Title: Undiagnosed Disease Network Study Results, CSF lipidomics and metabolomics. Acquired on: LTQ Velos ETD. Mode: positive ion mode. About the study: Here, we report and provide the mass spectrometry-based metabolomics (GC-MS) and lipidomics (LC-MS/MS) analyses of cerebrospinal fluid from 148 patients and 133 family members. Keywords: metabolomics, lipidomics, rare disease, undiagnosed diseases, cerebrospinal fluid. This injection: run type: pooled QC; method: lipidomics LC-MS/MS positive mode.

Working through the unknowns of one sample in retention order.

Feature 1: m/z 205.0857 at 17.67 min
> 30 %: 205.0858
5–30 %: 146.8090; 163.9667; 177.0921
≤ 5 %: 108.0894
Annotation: Ion formula probably C12H13O3+. This scan alone may not settle the call.

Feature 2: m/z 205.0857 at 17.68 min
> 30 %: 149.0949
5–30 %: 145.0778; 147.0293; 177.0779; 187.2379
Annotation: Ion formula probably C12H13O3+. This scan alone may not settle the call.

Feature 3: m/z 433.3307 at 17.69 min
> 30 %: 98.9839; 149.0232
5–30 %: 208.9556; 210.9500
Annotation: Ion formula probably C27H45O4+.
Possible structures for C27H44O4 [M+H]+ (probability): 2-O-decyl 1-O-nonyl benzene-1,2-dicarboxylate, CCCCCCCCCCOC(=O)c1ccccc1C(=O)OCCCCCCCCC, p=16%; not listed, p=84%
Peaks: 149.0232 = C8H5O3+

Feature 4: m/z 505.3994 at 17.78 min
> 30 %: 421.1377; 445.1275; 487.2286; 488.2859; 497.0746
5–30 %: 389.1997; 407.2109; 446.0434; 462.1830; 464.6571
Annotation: Ion formula probably C30H53N2O4+. This scan alone may not settle the call. Some main peaks are unassigned, so the spectrum may be mixed.

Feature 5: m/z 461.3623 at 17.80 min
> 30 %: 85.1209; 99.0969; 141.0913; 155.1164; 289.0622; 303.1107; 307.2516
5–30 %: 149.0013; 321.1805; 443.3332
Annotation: Ion formula probably C29H49O4+. This scan alone may not settle the call. Some main peaks are unassigned, so the spectrum may be mixed.

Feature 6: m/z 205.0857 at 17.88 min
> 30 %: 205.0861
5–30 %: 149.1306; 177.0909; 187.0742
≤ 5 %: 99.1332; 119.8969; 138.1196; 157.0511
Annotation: Ion formula probably C12H13O3+.

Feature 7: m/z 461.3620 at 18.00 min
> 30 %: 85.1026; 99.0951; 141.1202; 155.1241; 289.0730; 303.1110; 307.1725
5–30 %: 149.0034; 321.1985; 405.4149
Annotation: The ion is C29H49O4+. This scan alone may not settle the call. Some main peaks are unassigned, so the spectrum may be mixed.

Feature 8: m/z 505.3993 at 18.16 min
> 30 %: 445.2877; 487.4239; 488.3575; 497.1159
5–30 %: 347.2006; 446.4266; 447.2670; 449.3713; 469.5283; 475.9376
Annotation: Ion formula probably C30H53N2O4+. This scan alone may not settle the call.

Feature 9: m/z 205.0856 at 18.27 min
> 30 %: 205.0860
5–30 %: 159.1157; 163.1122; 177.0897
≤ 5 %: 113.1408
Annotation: Ion formula probably C12H13O3+. This scan alone may not settle the call.

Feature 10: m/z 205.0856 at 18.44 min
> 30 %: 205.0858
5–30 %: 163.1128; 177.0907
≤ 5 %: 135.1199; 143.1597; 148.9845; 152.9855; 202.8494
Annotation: Ion formula probably C12H13O3+.

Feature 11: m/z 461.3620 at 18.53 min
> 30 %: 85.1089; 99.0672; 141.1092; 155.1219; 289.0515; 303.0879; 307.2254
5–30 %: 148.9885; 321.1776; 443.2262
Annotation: Ion formula probably C29H49O4+. This scan alone may not settle the call. Some main peaks are unassigned, so the spectrum may be mixed.

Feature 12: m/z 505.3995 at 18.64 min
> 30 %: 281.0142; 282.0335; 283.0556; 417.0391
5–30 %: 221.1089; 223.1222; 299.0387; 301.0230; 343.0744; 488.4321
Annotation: Ion formula probably C30H53N2O4+. This scan alone may not settle the call. Some main peaks are unassigned, so the spectrum may be mixed.

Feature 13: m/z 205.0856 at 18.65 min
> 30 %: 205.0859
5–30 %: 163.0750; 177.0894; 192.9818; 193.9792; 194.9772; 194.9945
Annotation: Ion formula probably C12H13O3+. This scan alone may not settle the call.

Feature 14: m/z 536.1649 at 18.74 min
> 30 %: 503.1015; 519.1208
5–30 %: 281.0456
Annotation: Reads as siloxane background ion. This scan alone may not settle the call.

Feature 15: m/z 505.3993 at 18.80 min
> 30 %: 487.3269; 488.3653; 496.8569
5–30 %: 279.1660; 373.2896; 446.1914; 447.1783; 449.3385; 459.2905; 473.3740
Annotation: Ion formula probably C30H53N2O4+. This scan alone may not settle the call.

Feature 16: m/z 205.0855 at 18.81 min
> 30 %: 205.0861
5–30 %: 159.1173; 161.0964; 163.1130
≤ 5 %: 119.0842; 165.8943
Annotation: C12H13O3+; most likely C12H12O3 as [M+H]+. No structure assigned.

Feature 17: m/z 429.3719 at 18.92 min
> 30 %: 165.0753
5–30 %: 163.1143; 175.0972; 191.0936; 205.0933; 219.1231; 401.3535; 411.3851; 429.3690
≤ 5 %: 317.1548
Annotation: The ion is C29H49O2+. This scan alone may not settle the call. Some main peaks are unassigned, so the spectrum may be mixed.

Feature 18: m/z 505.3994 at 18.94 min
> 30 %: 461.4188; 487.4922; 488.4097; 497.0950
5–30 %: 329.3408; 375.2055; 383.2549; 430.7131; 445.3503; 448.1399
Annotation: Ion formula probably C30H53N2O4+. This scan alone may not settle the call. Some main peaks are unassigned, so the spectrum may be mixed.

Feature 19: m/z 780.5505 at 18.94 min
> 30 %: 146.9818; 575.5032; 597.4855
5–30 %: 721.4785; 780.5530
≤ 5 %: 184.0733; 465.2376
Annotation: C42H80NNaO8P+; most likely C42H80NO8P as [M+Na]+. No structure assigned.
Peaks: 146.9818 = C2H5NaO4P+; 465.2376 = C23H39NaO6P+; 721.4785 = C39H71NaO8P+ loss of C3H9N; 780.5530 = precursor

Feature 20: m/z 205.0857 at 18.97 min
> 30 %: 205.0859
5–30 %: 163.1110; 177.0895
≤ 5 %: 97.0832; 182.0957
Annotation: Ion formula probably C12H13O3+. This scan alone may not settle the call.

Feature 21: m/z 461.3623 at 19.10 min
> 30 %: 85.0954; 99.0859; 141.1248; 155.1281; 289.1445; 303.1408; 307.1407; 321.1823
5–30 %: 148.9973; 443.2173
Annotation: The ion is C29H49O4+. This scan alone may not settle the call. Some main peaks are unassigned, so the spectrum may be mixed.

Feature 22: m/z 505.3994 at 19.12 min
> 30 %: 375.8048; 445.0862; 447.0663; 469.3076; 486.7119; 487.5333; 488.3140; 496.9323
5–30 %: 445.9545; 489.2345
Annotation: Ion formula probably C30H53N2O4+. This scan alone may not settle the call. Some main peaks are unassigned, so the spectrum may be mixed.

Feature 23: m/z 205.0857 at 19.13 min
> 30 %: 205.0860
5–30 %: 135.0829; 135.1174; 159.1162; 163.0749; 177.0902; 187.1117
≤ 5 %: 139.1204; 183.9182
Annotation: The ion is C12H13O3+.

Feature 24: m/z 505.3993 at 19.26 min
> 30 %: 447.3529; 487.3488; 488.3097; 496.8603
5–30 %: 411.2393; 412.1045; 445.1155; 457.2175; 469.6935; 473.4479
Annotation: Ion formula probably C30H53N2O4+. This scan alone may not settle the call. Some main peaks are unassigned, so the spectrum may be mixed.

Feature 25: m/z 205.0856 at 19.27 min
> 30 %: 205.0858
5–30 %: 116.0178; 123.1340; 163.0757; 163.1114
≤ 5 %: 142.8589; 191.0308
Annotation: Ion formula probably C12H13O3+.

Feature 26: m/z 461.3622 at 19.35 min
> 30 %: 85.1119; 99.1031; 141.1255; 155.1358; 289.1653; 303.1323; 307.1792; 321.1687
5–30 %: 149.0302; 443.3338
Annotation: The ion is C29H49O4+. This scan alone may not settle the call. Some main peaks are unassigned, so the spectrum may be mixed.

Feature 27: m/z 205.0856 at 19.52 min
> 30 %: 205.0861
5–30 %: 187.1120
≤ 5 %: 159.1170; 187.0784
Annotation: Ion formula probably C12H13O3+. This scan alone may not settle the call.

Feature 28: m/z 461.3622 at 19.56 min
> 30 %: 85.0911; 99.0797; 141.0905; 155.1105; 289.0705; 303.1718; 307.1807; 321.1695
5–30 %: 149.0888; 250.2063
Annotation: Ion formula probably C29H49O4+. Some main peaks are unassigned, so the spectrum may be mixed.

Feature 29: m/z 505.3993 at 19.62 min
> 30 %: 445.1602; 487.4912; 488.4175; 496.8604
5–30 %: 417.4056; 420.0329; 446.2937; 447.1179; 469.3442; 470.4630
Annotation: Ion formula probably C30H53N2O4+. This scan alone may not settle the call. Some main peaks are unassigned, so the spectrum may be mixed.

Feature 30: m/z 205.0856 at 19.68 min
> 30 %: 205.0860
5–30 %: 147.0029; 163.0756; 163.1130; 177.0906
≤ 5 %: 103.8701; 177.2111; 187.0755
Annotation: Ion formula probably C12H13O3+. This scan alone may not settle the call.

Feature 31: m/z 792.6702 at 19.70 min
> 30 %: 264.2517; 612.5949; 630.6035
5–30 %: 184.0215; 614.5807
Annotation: Tentatively the lipid HexCer 42:2;O2 (C48H91NO8, [M+H-H2O]+).
Peaks: 612.5949 = C38H78NO4+ loss of C10H12O3; 614.5807 = C45H74+•; 630.6035 = C38H80NO5+ loss of C10H10O2

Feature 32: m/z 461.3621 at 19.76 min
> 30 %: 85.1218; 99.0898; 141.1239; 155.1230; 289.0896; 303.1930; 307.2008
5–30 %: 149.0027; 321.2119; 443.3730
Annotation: The ion is C29H49O4+. This scan alone may not settle the call. Some main peaks are unassigned, so the spectrum may be mixed.

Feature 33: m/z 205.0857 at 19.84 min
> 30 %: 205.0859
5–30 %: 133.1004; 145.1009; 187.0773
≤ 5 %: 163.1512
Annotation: C12H13O3+; most likely C12H12O3 as [M+H]+. No structure assigned.
Possible structures for C12H12O3 [M+H]+ (probability): 3,4,7-trimethyl-1-benzofuran-2-carboxylic acid, Cc1ccc(C)c2c(C)c(C(=O)O)oc12, p=23%; 7a-(cyclobuten-1-yl)-4,5-dihydro-3aH-2-benzofuran-1,3-dione, O=C1OC(=O)C2(C3=CCC3)C=CCCC12, p=4%; C1=CC2=C(CCC3OC3CCC3=C1O3)O2, p=4%; 3,6,7-trimethyl-1-benzofuran-2-carboxylic acid, Cc1ccc2c(C)c(C(=O)O)oc2c1C, p=4%; not listed, p=65%
Peaks: 133.1004 = C10H13+ loss of C2O3; 205.0859 = precursor

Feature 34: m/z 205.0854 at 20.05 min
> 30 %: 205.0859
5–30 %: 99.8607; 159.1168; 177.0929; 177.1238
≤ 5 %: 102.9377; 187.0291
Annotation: Ion formula probably C12H13O3+. This scan alone may not settle the call.
